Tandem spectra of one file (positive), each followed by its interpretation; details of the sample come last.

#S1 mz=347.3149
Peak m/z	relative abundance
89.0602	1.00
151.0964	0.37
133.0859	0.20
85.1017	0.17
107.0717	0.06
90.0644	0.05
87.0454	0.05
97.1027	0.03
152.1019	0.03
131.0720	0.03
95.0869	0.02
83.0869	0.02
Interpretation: [M+H]+ of C20H42O4; probably 2-[2-(2-tetradecoxyethoxy)ethoxy]ethanol, CCCCCCCCCCCCCCOCCOCCOCCO or a near isomer. It comes off at 5.8 min.
Chance of each structure for C20H42O4 [M+H]+: 2-[2-(2-tetradecoxyethoxy)ethoxy]ethanol, CCCCCCCCCCCCCCOCCOCCOCCO (72%) | something else (28%)
Peak assignments: 85.1017 C6H13+ | 151.0964 C6H15O4+

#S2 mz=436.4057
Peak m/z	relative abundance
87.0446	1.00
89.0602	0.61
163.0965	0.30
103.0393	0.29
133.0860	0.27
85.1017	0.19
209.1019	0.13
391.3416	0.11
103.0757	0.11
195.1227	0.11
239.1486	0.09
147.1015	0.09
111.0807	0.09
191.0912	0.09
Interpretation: Fragments with one fitting formula: 163.0965 C7H15O4+, 147.1015 C7H15O3+, 133.0860 C6H13O3+, 111.0807 C7H11O+, 103.0757 C5H11O2+, 103.0393 C4H7O3+, 89.0602 C4H9O2+, 87.0446 C4H7O2+, 85.1017 C6H13+. Often a marker: 133.0860 (polyethylene glycol unit), 89.0602 (polyethylene glycol unit); isomers are possible. Formula: undetermined. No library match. It comes off at 5.8 min.

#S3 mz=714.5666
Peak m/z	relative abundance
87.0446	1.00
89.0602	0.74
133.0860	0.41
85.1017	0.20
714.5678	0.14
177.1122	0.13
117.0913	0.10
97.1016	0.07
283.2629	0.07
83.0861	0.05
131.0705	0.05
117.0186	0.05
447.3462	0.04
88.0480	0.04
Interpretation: Fragments with one fitting formula: 133.0860 C6H13O3+, 131.0705 C6H11O3+, 117.0913 C6H13O2+, 97.1016 C7H13+, 89.0602 C4H9O2+, 87.0446 C4H7O2+, 85.1017 C6H13+, 83.0861 C6H11+. Often a marker: 133.0860 (polyethylene glycol unit), 89.0602 (polyethylene glycol unit); isomers are possible. Formula: undetermined. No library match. It comes off at 5.9 min.

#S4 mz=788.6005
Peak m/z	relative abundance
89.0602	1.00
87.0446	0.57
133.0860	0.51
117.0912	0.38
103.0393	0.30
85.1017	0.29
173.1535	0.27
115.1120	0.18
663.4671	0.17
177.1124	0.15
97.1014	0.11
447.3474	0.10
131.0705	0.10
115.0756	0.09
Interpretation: Fragments with one fitting formula: 173.1535 C10H21O2+, 133.0860 C6H13O3+, 131.0705 C6H11O3+, 117.0912 C6H13O2+, 115.1120 C7H15O+, 115.0756 C6H11O2+, 103.0393 C4H7O3+, 97.1014 C7H13+, 89.0602 C4H9O2+, 87.0446 C4H7O2+, 85.1017 C6H13+. Often a marker: 133.0860 (polyethylene glycol unit), 89.0602 (polyethylene glycol unit); isomers are possible. Formula: undetermined. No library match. It comes off at 5.8 min.

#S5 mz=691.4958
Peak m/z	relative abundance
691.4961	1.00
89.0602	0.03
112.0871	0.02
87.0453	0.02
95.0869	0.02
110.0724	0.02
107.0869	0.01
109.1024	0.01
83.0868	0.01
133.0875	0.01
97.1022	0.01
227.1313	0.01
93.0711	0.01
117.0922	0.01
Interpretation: Tentative composition C35H72NaO11+. This ion alone may not settle the call. It comes off at 5.9 min.

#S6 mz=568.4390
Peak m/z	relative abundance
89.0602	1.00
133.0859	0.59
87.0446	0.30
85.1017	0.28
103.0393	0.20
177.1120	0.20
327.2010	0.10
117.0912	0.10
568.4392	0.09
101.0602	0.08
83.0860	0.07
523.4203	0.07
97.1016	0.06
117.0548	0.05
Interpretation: Ion C29H62NO9+, likely [M+NH4]+ of C29H58O9; structure open. It comes off at 5.9 min.
Peak assignments: 83.0860 C6H11+ | 85.1017 C6H13+ | 87.0446 C4H7O2+ | 89.0602 C4H9O2+ | 97.1016 C7H13+ | 101.0602 C5H9O2+ | 103.0393 C4H7O3+ | 117.0548 C5H9O3+ | 117.0912 C6H13O2+ | 133.0859 C6H13O3+ | 177.1120 C8H17O4+ | 327.2010 C14H31O8+ | 523.4203 C28H59O8+ (loss of CH3NO) | 568.4392 C29H62NO9+ (precursor)

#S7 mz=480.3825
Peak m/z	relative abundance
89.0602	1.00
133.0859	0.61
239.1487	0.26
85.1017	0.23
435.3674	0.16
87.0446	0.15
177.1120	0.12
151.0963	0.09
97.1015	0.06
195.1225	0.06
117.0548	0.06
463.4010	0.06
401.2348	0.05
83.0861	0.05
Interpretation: Fragments with one fitting formula: 151.0963 C6H15O4+, 133.0859 C6H13O3+, 117.0548 C5H9O3+, 97.1015 C7H13+, 89.0602 C4H9O2+, 87.0446 C4H7O2+, 85.1017 C6H13+. Often a marker: 133.0859 (polyethylene glycol unit), 89.0602 (polyethylene glycol unit); isomers are possible. Formula: undetermined. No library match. It comes off at 5.9 min.

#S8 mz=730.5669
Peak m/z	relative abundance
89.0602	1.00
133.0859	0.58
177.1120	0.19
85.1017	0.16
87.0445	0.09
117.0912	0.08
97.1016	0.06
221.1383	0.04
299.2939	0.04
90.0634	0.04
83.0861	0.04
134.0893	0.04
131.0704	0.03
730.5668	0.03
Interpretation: Tentatively CCCCCCCCCCCCCCCOCCOCCOCCOCCOCCOCCOCCOCCOCCOCCOCCO or a related isomer (C37H76O12, [M+NH4]+). Likely class: Organooxygen compounds. It comes off at 5.8 min.
Chance of each structure for C37H76O12 [M+NH4]+: CCCCCCCCCCCCCCCOCCOCCOCCOCCOCCOCCOCCOCCOCCOCCOCCO (41%) | something else (59%)
Peak assignments: 85.1017 C6H13+ | 87.0445 C4H7O2+ | 89.0602 C4H9O2+ | 97.1016 C7H13+ | 117.0912 C6H13O2+ | 133.0859 C6H13O3+ | 177.1120 C8H17O4+ | 221.1383 C10H21O5+ | 299.2939 C19H39O2+ | 730.5668 C37H80NO12+ (precursor)

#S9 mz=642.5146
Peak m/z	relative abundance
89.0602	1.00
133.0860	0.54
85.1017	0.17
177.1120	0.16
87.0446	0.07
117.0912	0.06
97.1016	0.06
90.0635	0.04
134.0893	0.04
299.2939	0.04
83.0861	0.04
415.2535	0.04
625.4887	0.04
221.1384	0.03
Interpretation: Tentatively CCCCCCCCCCCCCCCOCCOCCOCCOCCOCCOCCOCCOCCOCCO or a related isomer (C33H68O10, [M+NH4]+). It comes off at 5.9 min.
Chance of each structure for C33H68O10 [M+NH4]+: CCCCCCCCCCCCCCCOCCOCCOCCOCCOCCOCCOCCOCCOCCO (52%) | something else (48%)
Peak assignments: 85.1017 C6H13+ | 87.0446 C4H7O2+ | 89.0602 C4H9O2+ | 97.1016 C7H13+ | 117.0912 C6H13O2+ | 133.0860 C6H13O3+ | 177.1120 C8H17O4+

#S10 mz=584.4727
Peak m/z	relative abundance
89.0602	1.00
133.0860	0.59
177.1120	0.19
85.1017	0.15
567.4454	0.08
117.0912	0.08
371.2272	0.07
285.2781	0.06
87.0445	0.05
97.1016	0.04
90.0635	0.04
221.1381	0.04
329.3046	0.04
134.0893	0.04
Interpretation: Tentatively CCCCCCCCCCCCCCOCCOCCOCCOCCOCCOCCOCCOCCO or a related isomer (C30H62O9, [M+NH4]+). It comes off at 5.8 min.
Chance of each structure for C30H62O9 [M+NH4]+: CCCCCCCCCCCCCCOCCOCCOCCOCCOCCOCCOCCOCCO (65%) | something else (35%)
Peak assignments: 85.1017 C6H13+ | 87.0445 C4H7O2+ | 89.0602 C4H9O2+ | 97.1016 C7H13+ | 117.0912 C6H13O2+ | 133.0860 C6H13O3+ | 177.1120 C8H17O4+ | 285.2781 C18H37O2+ | 371.2272 C16H35O9+ | 567.4454 C30H63O9+ (loss of NH3)

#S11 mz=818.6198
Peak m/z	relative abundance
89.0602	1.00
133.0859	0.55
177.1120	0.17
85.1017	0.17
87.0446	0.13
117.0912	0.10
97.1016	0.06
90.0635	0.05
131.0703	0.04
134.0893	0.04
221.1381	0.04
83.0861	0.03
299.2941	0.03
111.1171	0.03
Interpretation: Tentatively CCCCCCCCCCCCCCCOCCOCCOCCOCCOCCOCCOCCOCCOCCOCCOCCOCCOCCO or a related isomer (C41H84O14, [M+NH4]+). It comes off at 5.8 min.
Chance of each structure for C41H84O14 [M+NH4]+: CCCCCCCCCCCCCCCOCCOCCOCCOCCOCCOCCOCCOCCOCCOCCOCCOCCOCCO (50%) | something else (50%)
Peak assignments: 85.1017 C6H13+ | 87.0446 C4H7O2+ | 89.0602 C4H9O2+ | 97.1016 C7H13+ | 117.0912 C6H13O2+ | 133.0859 C6H13O3+ | 177.1120 C8H17O4+

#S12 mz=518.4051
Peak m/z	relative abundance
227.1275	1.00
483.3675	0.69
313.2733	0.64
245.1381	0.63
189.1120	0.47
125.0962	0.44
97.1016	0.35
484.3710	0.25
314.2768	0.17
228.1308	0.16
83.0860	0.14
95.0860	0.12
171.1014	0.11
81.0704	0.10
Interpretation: Tentative composition C28H56NO7+. It comes off at 5.9 min.
Peak assignments: 81.0704 C6H9+ | 83.0860 C6H11+ | 95.0860 C7H11+ | 97.1016 C7H13+ | 171.1014 C9H15O3+ | 189.1120 C9H17O4+ | 227.1275 C12H19O4+ | 245.1381 C12H21O5+ | 313.2733 C19H37O3+ | 483.3675 C28H51O6+ (loss of H2O + NH3)

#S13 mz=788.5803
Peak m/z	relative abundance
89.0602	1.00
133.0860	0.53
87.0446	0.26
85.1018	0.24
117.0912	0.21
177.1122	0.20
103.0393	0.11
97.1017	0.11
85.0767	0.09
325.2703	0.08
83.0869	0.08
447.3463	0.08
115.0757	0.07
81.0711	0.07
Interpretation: Tentative composition C40H83O14+. What was isolated is the M+1 isotope of that ion. It comes off at 5.8 min.

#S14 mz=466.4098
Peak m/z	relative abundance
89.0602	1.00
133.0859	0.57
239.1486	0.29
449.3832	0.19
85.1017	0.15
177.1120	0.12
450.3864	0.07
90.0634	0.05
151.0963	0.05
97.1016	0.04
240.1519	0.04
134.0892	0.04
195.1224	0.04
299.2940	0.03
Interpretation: Tentatively CCCCCCCCCCCCCCCOCCOCCOCCOCCOCCO or a related isomer (C25H52O6, [M+NH4]+). It comes off at 5.9 min.
Chance of each structure for C25H52O6 [M+NH4]+: CCCCCCCCCCCCCCCOCCOCCOCCOCCOCCO (54%) | something else (46%)
Peak assignments: 85.1017 C6H13+ | 97.1016 C7H13+ | 151.0963 C6H15O4+ | 239.1486 C10H23O6+ | 449.3832 C25H53O6+ (loss of NH3)

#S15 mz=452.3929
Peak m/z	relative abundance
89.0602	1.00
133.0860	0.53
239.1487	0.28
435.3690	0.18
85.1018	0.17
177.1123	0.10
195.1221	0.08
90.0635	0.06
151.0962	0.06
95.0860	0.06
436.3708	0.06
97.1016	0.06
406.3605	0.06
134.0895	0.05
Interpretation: Tentatively CCCCCCCCCCCCCCOCCOCCOCCOCCOCCO or a related isomer (C24H50O6, [M+NH4]+). It comes off at 5.9 min.
Chance of each structure for C24H50O6 [M+NH4]+: CCCCCCCCCCCCCCOCCOCCOCCOCCOCCO (54%) | something else (46%)
Peak assignments: 85.1018 C6H13+ | 95.0860 C7H11+ | 97.1016 C7H13+ | 151.0962 C6H15O4+ | 195.1221 C8H19O5+ | 239.1487 C10H23O6+ | 435.3690 C24H51O6+ (loss of NH3)

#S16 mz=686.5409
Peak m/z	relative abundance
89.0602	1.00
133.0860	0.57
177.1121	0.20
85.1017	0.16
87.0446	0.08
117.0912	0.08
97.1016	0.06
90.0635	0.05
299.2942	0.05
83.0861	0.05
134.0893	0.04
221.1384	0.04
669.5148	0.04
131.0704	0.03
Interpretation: Tentatively CCCCCCCCCCCCCCCOCCOCCOCCOCCOCCOCCOCCOCCOCCOCCO or a related isomer (C35H72O11, [M+NH4]+). It comes off at 5.9 min.
Chance of each structure for C35H72O11 [M+NH4]+: CCCCCCCCCCCCCCCOCCOCCOCCOCCOCCOCCOCCOCCOCCOCCO (63%) | something else (37%)
Peak assignments: 83.0861 C6H11+ | 85.1017 C6H13+ | 87.0446 C4H7O2+ | 89.0602 C4H9O2+ | 97.1016 C7H13+ | 117.0912 C6H13O2+ | 133.0860 C6H13O3+ | 177.1121 C8H17O4+ | 299.2942 C19H39O2+

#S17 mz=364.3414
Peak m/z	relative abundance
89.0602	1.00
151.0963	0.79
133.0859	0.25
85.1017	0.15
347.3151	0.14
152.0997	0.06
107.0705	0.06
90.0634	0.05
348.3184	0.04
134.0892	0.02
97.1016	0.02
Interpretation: Tentatively 2-[2-(2-tetradecoxyethoxy)ethoxy]ethanol, CCCCCCCCCCCCCCOCCOCCOCCO or a related isomer (C20H42O4, [M+NH4]+). Likely class: Organooxygen compounds. It comes off at 5.8 min.
Chance of each structure for C20H42O4 [M+NH4]+: 2-[2-(2-tetradecoxyethoxy)ethoxy]ethanol, CCCCCCCCCCCCCCOCCOCCOCCO (61%) | something else (39%)
Peak assignments: 85.1017 C6H13+ | 107.0705 C4H11O3+ | 151.0963 C6H15O4+ | 347.3151 C20H43O4+ (loss of NH3)

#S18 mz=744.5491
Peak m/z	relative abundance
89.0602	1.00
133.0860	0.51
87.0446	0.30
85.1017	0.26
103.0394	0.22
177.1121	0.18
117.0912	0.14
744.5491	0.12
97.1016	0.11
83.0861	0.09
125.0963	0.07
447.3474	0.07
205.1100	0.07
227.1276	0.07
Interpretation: Fragments with one fitting formula: 133.0860 C6H13O3+, 117.0912 C6H13O2+, 103.0394 C4H7O3+, 97.1016 C7H13+, 89.0602 C4H9O2+, 87.0446 C4H7O2+, 85.1017 C6H13+, 83.0861 C6H11+. Often a marker: 133.0860 (polyethylene glycol unit), 89.0602 (polyethylene glycol unit); isomers are possible. Formula: undetermined. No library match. It comes off at 5.8 min.

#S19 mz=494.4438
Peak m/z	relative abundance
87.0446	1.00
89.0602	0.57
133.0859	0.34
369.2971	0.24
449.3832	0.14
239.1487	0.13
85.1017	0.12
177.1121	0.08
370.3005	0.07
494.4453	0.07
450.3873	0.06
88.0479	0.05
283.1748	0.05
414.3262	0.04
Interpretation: Fragments with one fitting formula: 133.0859 C6H13O3+, 89.0602 C4H9O2+, 87.0446 C4H7O2+, 85.1017 C6H13+. Often a marker: 133.0859 (polyethylene glycol unit), 89.0602 (polyethylene glycol unit); isomers are possible. Formula: undetermined. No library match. It comes off at 5.9 min.

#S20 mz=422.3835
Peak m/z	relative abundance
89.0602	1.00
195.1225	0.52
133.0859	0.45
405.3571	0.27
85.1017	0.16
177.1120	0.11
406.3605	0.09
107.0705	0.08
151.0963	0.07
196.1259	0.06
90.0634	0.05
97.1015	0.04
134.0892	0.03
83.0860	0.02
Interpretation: Tentatively 2-[2-[2-(2-pentadecoxyethoxy)ethoxy]ethoxy]ethanol, CCCCCCCCCCCCCCCOCCOCCOCCOCCO or a related isomer (C23H48O5, [M+NH4]+). It comes off at 5.9 min.
Chance of each structure for C23H48O5 [M+NH4]+: 2-[2-[2-(2-pentadecoxyethoxy)ethoxy]ethoxy]ethanol, CCCCCCCCCCCCCCCOCCOCCOCCOCCO (53%) | something else (47%)
Peak assignments: 85.1017 C6H13+ | 107.0705 C4H11O3+ | 151.0963 C6H15O4+ | 195.1225 C8H19O5+ | 405.3571 C23H49O5+ (loss of NH3)

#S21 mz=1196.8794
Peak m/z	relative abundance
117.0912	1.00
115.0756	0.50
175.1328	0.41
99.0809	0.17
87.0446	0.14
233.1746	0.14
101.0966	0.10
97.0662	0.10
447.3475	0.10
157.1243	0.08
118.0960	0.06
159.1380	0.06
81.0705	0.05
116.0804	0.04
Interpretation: Tentatively CC(O)COC(C)COC(C)COC(C)COC(C)COC(C)COC(C)COC(C)COC(C)COC(C)COC(C)COC(C)COC(C)COC(C)COC(C)COC(C)COC(C)COC(C)COC(C)COC(C)CO (C60H122O21, [M+NH4]+). It comes off at 5.8 min.
Chance of each structure for C60H122O21 [M+NH4]+: CC(O)COC(C)COC(C)COC(C)COC(C)COC(C)COC(C)COC(C)COC(C)COC(C)COC(C)COC(C)COC(C)COC(C)COC(C)COC(C)COC(C)COC(C)COC(C)COC(C)CO (66%) | something else (34%)
Peak assignments: 81.0705 C6H9+ | 87.0446 C4H7O2+ | 99.0809 C6H11O+ | 101.0966 C6H13O+ | 115.0756 C6H11O2+ | 117.0912 C6H13O2+ | 159.1380 C9H19O2+ | 175.1328 C9H19O3+ | 233.1746 C12H25O4+ | 447.3475 C28H47O4+

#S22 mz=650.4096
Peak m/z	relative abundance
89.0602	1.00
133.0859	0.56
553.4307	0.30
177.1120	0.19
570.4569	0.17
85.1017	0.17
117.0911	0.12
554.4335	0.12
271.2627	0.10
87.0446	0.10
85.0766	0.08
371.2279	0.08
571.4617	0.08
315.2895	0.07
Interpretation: Fragments with one fitting formula: 133.0859 C6H13O3+, 117.0911 C6H13O2+, 89.0602 C4H9O2+, 87.0446 C4H7O2+, 85.1017 C6H13+, 85.0766 C4H9N2+. Often a marker: 133.0859 (polyethylene glycol unit), 89.0602 (polyethylene glycol unit); isomers are possible. Formula: undetermined. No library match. It comes off at 5.8 min.

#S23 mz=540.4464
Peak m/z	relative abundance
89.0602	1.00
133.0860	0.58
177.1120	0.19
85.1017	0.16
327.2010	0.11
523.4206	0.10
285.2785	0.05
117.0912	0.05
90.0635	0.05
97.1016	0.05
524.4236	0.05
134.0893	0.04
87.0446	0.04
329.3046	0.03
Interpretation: Tentatively CCCCCCCCCCCCCCOCCOCCOCCOCCOCCOCCOCCO or a related isomer (C28H58O8, [M+NH4]+). It comes off at 5.8 min.
Chance of each structure for C28H58O8 [M+NH4]+: CCCCCCCCCCCCCCOCCOCCOCCOCCOCCOCCOCCO (53%) | something else (47%)
Peak assignments: 85.1017 C6H13+ | 97.1016 C7H13+ | 117.0912 C6H13O2+ | 285.2785 C18H37O2+ | 327.2010 C14H31O8+ | 523.4206 C28H59O8+ (loss of NH3)

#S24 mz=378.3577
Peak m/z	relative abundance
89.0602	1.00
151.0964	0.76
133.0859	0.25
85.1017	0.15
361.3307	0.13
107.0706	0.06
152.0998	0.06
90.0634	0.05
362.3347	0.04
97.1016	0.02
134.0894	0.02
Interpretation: Tentatively 2-[2-(2-pentadecoxyethoxy)ethoxy]ethanol, CCCCCCCCCCCCCCCOCCOCCOCCO or a related isomer (C21H44O4, [M+NH4]+). It comes off at 5.9 min.
Chance of each structure for C21H44O4 [M+NH4]+: 2-[2-(2-pentadecoxyethoxy)ethoxy]ethanol, CCCCCCCCCCCCCCCOCCOCCOCCO (66%) | something else (34%)
Peak assignments: 85.1017 C6H13+ | 107.0706 C4H11O3+ | 151.0964 C6H15O4+ | 361.3307 C21H45O4+ (loss of NH3)

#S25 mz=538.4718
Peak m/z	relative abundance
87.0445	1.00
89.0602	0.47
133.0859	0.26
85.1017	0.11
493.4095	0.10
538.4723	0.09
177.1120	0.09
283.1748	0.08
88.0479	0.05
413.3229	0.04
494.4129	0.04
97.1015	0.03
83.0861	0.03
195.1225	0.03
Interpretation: Fragments with one fitting formula: 133.0859 C6H13O3+, 89.0602 C4H9O2+, 87.0445 C4H7O2+, 85.1017 C6H13+. Often a marker: 133.0859 (polyethylene glycol unit), 89.0602 (polyethylene glycol unit); isomers are possible. Formula: undetermined. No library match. It comes off at 5.9 min.

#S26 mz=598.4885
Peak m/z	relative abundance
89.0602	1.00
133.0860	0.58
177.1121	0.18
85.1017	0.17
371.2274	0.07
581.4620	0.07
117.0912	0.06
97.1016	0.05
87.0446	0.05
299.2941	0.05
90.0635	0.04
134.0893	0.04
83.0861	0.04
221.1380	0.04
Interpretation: Tentatively CCCCCCCCCCCCCCCOCCOCCOCCOCCOCCOCCOCCOCCO or a related isomer (C31H64O9, [M+NH4]+). Likely class: Organooxygen compounds. It comes off at 5.9 min.
Chance of each structure for C31H64O9 [M+NH4]+: CCCCCCCCCCCCCCCOCCOCCOCCOCCOCCOCCOCCOCCO (68%) | something else (32%)
Peak assignments: 85.1017 C6H13+ | 87.0446 C4H7O2+ | 97.1016 C7H13+ | 117.0912 C6H13O2+ | 299.2941 C19H39O2+ | 371.2274 C16H35O9+ | 581.4620 C31H65O9+ (loss of NH3)

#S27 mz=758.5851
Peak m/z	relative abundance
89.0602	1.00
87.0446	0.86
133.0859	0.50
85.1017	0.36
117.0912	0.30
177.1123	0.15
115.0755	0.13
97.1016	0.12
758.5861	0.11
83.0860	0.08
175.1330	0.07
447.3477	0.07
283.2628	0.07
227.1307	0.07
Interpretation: Fragments with one fitting formula: 133.0859 C6H13O3+, 117.0912 C6H13O2+, 115.0755 C6H11O2+, 97.1016 C7H13+, 89.0602 C4H9O2+, 87.0446 C4H7O2+, 85.1017 C6H13+, 83.0860 C6H11+. Often a marker: 133.0859 (polyethylene glycol unit), 89.0602 (polyethylene glycol unit); isomers are possible. Formula: undetermined. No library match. It comes off at 5.9 min.

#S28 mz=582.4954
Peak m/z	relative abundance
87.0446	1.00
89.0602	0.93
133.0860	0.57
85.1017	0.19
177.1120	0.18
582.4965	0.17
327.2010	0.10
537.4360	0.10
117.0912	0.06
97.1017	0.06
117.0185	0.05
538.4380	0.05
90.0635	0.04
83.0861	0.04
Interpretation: Ion C31H68NO8+, likely [M+NH4]+ of C31H64O8; structure open. It comes off at 5.9 min.
Chance of each structure for C31H64O8 [M+NH4]+: CCCCCCCCCCCCCCCCCOCCOCCOCCOCCOCCOCCOCCO (46%) | something else (54%)
Peak assignments: 83.0861 C6H11+ | 85.1017 C6H13+ | 87.0446 C4H7O2+ | 97.1017 C7H13+ | 117.0185 C4H5O4+ | 117.0912 C6H13O2+ | 327.2010 C14H31O8+ | 537.4360 C29H61O8+ (loss of C2H7N) | 582.4965 C31H68NO8+ (precursor)

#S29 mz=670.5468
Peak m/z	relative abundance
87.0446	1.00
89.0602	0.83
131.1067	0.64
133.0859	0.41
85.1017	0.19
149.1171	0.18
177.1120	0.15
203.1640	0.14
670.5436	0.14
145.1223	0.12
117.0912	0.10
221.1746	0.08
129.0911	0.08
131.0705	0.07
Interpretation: Tentatively CCCCCCCCCCCCCCOCC(C)OCC(C)OCC(C)OCCOCCOCCOCCOCCOCCO or a related isomer (C35H72O10, [M+NH4]+). This scan alone may not settle the call. It comes off at 5.9 min.
Peak assignments: 85.1017 C6H13+ | 87.0446 C4H7O2+ | 117.0912 C6H13O2+ | 129.0911 C7H13O2+ | 131.0705 C6H11O3+ | 131.1067 C7H15O2+ | 145.1223 C8H17O2+ | 149.1171 C7H17O3+ | 203.1640 C11H23O3+ | 221.1746 C11H25O4+ | 670.5436 C35H76NO10+ (precursor)

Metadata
Listed for the study as a whole: Homo sapiens, environmental samples
Instrument: Orbitrap (Q-Exactive)
Preparation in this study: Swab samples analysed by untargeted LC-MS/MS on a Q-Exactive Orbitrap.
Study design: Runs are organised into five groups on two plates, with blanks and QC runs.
Sample metadata: material: swab
